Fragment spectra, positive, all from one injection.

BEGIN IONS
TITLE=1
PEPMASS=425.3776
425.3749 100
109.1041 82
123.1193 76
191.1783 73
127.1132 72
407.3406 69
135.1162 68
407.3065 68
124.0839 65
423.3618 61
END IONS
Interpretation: Tentative composition C30H49O+. Much of the strong signal is not assigned to this ion. Retention 7.3 min.

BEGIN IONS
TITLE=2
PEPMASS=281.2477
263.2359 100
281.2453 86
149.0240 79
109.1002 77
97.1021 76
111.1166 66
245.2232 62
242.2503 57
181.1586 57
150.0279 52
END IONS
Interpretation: Precursor loses H2O to 263.2359. Small ions: 111.1166 C8H15+, 97.1021 C7H13+. Retention 7.0 min.

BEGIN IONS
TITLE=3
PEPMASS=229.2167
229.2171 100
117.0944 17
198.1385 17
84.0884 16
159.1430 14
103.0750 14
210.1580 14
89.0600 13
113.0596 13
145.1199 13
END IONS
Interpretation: Tentative composition C14H29O2+. Retention 7.3 min.

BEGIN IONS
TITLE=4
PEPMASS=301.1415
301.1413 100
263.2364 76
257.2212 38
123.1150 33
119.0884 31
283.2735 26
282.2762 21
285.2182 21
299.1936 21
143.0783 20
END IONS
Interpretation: Tentative composition C16H22NaO4+. Much of the strong signal is not assigned to this ion. Retention 7.2 min.

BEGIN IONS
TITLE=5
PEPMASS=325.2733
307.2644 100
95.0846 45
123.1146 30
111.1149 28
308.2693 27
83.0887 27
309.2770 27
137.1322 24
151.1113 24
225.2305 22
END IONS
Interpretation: Tentative composition C20H37O3+. Much of the strong signal is not assigned to this ion. Retention 7.2 min.

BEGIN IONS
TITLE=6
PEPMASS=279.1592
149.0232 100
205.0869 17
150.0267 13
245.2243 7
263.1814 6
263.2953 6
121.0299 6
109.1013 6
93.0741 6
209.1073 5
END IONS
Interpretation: [M+H]+ of C16H22O4; a weak lead is Dibutyl phthalate, CCCCOC(=O)c1ccccc1C(=O)OCCCC or something close to it. Likely class: Benzene and substituted derivatives. Retention 7.2 min.
Fragment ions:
- 205.0869 C12H13O3+
- 149.0232 C8H5O3+
- 109.1013 C8H13+
Possible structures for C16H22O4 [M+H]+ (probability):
- Dibutyl phthalate, CCCCOC(=O)c1ccccc1C(=O)OCCCC, p=0.09
- Octyl hydrogen phthalate, CCCCCCCCOC(=O)c1ccccc1C(=O)O, p=0.04
- Butyl isobutyl phthalate, CCCCOC(=O)c1ccccc1C(=O)OCC(C)C, p=0.04
- not listed, p=0.83

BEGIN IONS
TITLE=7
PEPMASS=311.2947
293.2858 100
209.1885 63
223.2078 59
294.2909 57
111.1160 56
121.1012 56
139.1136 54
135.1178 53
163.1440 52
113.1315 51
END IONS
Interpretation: Composition C20H39O2+; not identified further. Retention 7.3 min.

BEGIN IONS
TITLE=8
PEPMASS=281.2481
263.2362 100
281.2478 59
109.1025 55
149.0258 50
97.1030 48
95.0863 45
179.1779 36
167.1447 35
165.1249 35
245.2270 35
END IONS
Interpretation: Tentatively the lipid FA 18:2 (C18H32O2, [M+H]+). Much of the strong signal is not assigned to this ion. Retention 7.1 min.

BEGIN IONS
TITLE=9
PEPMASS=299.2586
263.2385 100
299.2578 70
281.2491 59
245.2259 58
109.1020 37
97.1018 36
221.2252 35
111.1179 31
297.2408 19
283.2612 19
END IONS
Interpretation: Likely formula C18H34O3 ([M+H]+, ion C18H35O3+). Retention 7.1 min.
Fragment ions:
- 299.2578 C18H35O3+ (precursor)
- 281.2491 C18H33O2+
- 263.2385 C18H31O+
- 245.2259 C18H29+
- 221.2252 C16H29+
- 109.1020 C8H13+
- 97.1018 C7H13+
Possible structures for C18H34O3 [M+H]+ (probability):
- FA 18:1+1O, CCCCCCCCC1OC1CCCCCCCC(=O)O, p=0.16
- 10-Oxooctadecanoic acid, CCCCCCCCC(=O)CCCCCCCCC(=O)O, p=0.04
- not listed, p=0.80

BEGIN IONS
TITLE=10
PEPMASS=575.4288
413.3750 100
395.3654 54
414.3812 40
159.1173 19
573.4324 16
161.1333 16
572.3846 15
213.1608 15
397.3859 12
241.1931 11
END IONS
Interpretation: Tentative composition C35H59O6+. This scan alone may not settle the call. Retention 7.1 min.

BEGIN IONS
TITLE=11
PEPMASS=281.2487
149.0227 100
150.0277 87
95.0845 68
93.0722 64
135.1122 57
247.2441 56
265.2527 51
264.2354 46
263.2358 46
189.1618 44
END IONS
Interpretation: Composition C18H33O2+; not identified further. This scan alone may not settle the call. Much of the strong signal is not assigned to this ion. Retention 7.1 min.

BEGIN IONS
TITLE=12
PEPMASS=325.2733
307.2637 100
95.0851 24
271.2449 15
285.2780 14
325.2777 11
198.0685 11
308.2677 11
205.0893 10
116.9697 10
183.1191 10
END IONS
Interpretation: Tentative composition C20H37O3+. Retention 7.3 min.
Fragment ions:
- 307.2637 C20H35O2+
- 95.0851 C7H11+
Possible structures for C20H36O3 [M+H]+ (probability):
- CC(CCC1C(C)(O)CCC2C(C)(C)CCCC21C)CC(=O)O, p=0.34
- not listed, p=0.66

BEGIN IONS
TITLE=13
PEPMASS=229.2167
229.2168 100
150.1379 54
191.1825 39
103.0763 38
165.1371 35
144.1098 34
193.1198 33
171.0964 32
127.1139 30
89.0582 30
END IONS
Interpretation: Tentative composition C14H29O2+. Much of the strong signal is not assigned to this ion. Retention 7.3 min.

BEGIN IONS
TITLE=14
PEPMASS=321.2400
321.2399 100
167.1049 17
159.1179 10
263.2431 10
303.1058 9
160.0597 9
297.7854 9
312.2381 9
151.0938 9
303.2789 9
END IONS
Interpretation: Composition C18H34NaO3+; not identified further. Another ion of the same compound would help confirm this. Retention 7.0 min.

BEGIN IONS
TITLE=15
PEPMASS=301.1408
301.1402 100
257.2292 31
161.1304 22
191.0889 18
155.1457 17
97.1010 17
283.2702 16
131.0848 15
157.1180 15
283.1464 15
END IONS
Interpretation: Tentative composition C16H22NaO4+. This scan alone may not settle the call. Much of the strong signal is not assigned to this ion. Retention 7.3 min.

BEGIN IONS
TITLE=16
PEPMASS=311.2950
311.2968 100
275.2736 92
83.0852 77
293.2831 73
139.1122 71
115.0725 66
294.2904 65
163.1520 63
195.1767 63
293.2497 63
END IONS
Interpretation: Composition C20H39O2+; not identified further. Much of the strong signal is not assigned to this ion. Retention 7.3 min.

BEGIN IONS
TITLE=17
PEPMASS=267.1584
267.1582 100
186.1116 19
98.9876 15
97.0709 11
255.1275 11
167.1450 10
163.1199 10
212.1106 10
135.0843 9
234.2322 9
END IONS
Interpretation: Tentative composition C15H23O4+. This scan alone may not settle the call. Retention 7.2 min.

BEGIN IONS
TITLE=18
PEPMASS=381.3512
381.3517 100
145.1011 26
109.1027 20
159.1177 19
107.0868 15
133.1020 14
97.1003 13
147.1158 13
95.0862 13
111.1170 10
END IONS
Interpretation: Tentative composition C28H45+. Retention 7.1 min.

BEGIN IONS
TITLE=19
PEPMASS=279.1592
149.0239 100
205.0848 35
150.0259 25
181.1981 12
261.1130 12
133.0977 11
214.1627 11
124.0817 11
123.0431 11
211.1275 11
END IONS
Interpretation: Likely formula C16H22O4 ([M+H]+, ion C16H23O4+). Likely class: Benzene and substituted derivatives. Retention 7.3 min.
Fragment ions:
- 205.0848 C12H13O3+
- 149.0239 C8H5O3+
- 123.0431 C7H7O2+
Possible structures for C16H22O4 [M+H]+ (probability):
- Dibutyl phthalate, CCCCOC(=O)c1ccccc1C(=O)OCCCC, p=0.09
- Octyl hydrogen phthalate, CCCCCCCCOC(=O)c1ccccc1C(=O)O, p=0.04
- Dibutyl terephthalate, CCCCOC(=O)c1ccc(C(=O)OCCCC)cc1, p=0.03
- not listed, p=0.84

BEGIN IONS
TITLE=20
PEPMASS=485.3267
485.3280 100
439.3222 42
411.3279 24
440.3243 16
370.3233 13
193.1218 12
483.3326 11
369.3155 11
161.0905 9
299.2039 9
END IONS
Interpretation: Likely formula C30H44O5 ([M+H]+, ion C30H45O5+). Retention 7.1 min.
Fragment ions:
- 485.3280 C30H45O5+ (precursor)
- 439.3222 C29H43O3+
- 411.3279 C28H43O2+
- 370.3233 C26H42O+•
- 369.3155 C26H41O+
- 193.1218 C12H17O2+
Possible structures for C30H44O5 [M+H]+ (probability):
- C=C(C)C1CCC2(C(=O)O)CCC3(C)C(CCC4C5(C)CC(=O)OC(=O)C(C)(C)C5CCC43C)C12, p=0.07
- Cangoronine, CC1=C(O)C(=O)CC2C1(C=O)CCC1C2(C)CCC2(C)C3CC(C)(C(=O)O)CCC3(C)CCC12C, p=0.05
- C=C(C)C1CCC2(C)C(C(=O)C=C3C4CC(C)(C(=O)O)CCC4(C)CCC32C)C1(C)CCC(=O)O, p=0.04
- CC1(C(=O)O)CCC2(C)CCC3(C)C(=CC(=O)C4C5(C)CCCC(C)(C(=O)O)C5CCC43C)C2C1, p=0.04
- not listed, p=0.80

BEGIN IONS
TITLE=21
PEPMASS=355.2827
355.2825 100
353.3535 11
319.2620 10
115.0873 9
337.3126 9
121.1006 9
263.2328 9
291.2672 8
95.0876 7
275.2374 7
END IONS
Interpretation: Tentative composition C21H39O4+. This scan alone may not settle the call. Retention 7.1 min.

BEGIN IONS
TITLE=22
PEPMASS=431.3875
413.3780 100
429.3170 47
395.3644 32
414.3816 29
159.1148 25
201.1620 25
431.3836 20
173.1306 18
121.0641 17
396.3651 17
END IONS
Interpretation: Tentative composition C29H51O2+. Retention 7.1 min.

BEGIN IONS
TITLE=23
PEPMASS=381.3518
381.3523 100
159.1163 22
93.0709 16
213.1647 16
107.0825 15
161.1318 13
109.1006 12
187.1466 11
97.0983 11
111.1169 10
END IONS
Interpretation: Tentative composition C28H45+. Retention 7.2 min.

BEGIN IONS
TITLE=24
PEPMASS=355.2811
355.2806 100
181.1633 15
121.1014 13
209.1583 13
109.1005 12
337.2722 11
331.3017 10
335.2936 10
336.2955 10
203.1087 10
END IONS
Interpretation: Tentative composition C19H40NaO4+. Another ion of the same compound would help confirm this. Retention 7.4 min.

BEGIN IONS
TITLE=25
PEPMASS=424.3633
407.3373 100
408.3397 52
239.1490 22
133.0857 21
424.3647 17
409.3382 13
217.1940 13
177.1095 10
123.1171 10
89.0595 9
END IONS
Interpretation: [M+NH4]+ of C22H46O6; probably Laureth-5, CCCCCCCCCCCCOCCOCCOCCOCCOCCO or a near isomer. Retention 7.0 min.
Fragment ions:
- 424.3647 C22H50NO6+ (precursor)
- 407.3373 C22H47O6+
- 239.1490 C10H23O6+
- 217.1940 C16H25+
- 123.1171 C9H15+
Possible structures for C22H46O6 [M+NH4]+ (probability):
- Laureth-5, CCCCCCCCCCCCOCCOCCOCCOCCOCCO, p=0.83
- not listed, p=0.17

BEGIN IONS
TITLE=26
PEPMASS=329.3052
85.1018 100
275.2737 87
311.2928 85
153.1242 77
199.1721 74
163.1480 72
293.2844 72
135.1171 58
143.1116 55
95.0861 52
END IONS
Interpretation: Composition C20H41O3+; not identified further. Much of the strong signal is not assigned to this ion. Retention 7.3 min.

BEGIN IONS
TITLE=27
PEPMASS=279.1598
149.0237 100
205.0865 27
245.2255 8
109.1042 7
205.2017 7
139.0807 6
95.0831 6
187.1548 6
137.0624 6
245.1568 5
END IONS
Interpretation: [M+H]+ of C16H22O4; a weak lead is Dibutyl phthalate, CCCCOC(=O)c1ccccc1C(=O)OCCCC or something close to it. Likely class: Benzene and substituted derivatives. Retention 7.2 min.
Fragment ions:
- 205.0865 C12H13O3+
- 149.0237 C8H5O3+
Possible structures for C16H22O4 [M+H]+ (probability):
- Dibutyl phthalate, CCCCOC(=O)c1ccccc1C(=O)OCCCC, p=0.24
- Diisobutyl phthalate, CC(C)COC(=O)c1ccccc1C(=O)OCC(C)C, p=0.04
- Butyl isobutyl phthalate, CCCCOC(=O)c1ccccc1C(=O)OCC(C)C, p=0.04
- Octyl hydrogen phthalate, CCCCCCCCOC(=O)c1ccccc1C(=O)O, p=0.03
- not listed, p=0.65

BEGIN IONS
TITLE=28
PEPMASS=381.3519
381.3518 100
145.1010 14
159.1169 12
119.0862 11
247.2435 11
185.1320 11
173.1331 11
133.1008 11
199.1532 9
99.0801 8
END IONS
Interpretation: Tentative composition C28H45+. Retention 7.2 min.

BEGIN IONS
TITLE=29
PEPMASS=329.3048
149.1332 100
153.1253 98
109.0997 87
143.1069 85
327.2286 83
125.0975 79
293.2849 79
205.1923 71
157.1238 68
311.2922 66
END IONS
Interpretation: Composition C20H41O3+; not identified further. This scan alone may not settle the call. Much of the strong signal is not assigned to this ion. Retention 7.4 min.

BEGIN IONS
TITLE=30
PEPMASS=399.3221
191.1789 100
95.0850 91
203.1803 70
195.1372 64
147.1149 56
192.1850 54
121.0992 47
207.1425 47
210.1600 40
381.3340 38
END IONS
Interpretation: Small ions: 95.0850 C7H11+. Ranked ion formulas (unconfirmed): C22H43N2O4+, score 0.29. Retention 7.1 min.

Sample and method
Listed for the study as a whole: Homo sapiens, environmental samples
Acquired on: maXis
Preparation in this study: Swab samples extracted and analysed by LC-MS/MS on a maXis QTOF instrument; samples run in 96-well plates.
Sample: material: house wall surface
Title: Amazon skin and environmental samples
Tags: Amazon, skin, environment
